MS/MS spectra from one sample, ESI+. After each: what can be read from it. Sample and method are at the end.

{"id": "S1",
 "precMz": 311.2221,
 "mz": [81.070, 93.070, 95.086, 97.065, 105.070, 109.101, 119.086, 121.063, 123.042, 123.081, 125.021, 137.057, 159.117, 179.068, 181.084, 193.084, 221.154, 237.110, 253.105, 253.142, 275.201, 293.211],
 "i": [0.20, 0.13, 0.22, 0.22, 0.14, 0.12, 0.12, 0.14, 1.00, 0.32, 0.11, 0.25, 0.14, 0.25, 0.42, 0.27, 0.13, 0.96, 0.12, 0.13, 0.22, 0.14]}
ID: Best ion formula, uncertain: C18H31O4+. This spectrum alone may not be enough to confirm it. Some main peaks are unassigned, so the spectrum may be mixed. RT = 566 s

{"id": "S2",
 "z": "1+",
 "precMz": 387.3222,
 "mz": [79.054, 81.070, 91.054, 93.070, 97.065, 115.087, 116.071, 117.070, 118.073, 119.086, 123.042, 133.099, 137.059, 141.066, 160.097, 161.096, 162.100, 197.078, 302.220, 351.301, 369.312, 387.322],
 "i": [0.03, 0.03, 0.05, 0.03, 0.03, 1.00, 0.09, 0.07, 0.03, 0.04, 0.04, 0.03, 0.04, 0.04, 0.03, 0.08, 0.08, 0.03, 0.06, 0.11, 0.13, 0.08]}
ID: [M+H]+ of C21H42N2O4; a weak lead is 3-hydroxyhexadecanoyl ornithine, CCCCCCCCCCCCCC(O)CC(=O)NC(CCCN)C(=O)O or something close to it. Likely class: Carboxylic acids and derivatives. Confidence 0.56. RT = 567 s.
Fragment ions: 387.322 C21H43N2O4+ precursor; 369.312 C21H41N2O3+ loss of H2O; 351.301 C21H39N2O2+ loss of 2 H2O; 161.096 C11H13O+; 119.086 C9H11+; 117.070 C9H9+; 116.071 C5H10NO2+; 115.087 C5H11N2O+; 91.054 C7H7+

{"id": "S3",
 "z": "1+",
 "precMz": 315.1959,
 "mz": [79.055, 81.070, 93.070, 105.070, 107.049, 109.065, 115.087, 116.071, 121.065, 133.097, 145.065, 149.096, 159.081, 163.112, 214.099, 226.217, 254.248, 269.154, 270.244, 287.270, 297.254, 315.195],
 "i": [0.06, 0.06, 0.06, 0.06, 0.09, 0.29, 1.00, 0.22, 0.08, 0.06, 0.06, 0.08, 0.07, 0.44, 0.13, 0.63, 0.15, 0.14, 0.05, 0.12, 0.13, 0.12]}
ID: Likely formula C20H26O3 ([M+H]+, ion C20H27O3+). Some main peaks are unassigned, so the spectrum may be mixed. RT = 569 s

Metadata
Species named by the depositors: Coral
Acquired on: Q Exactive
Project: Coral Organelles
Tags: Coral, non-targted metabolomics
MassIVE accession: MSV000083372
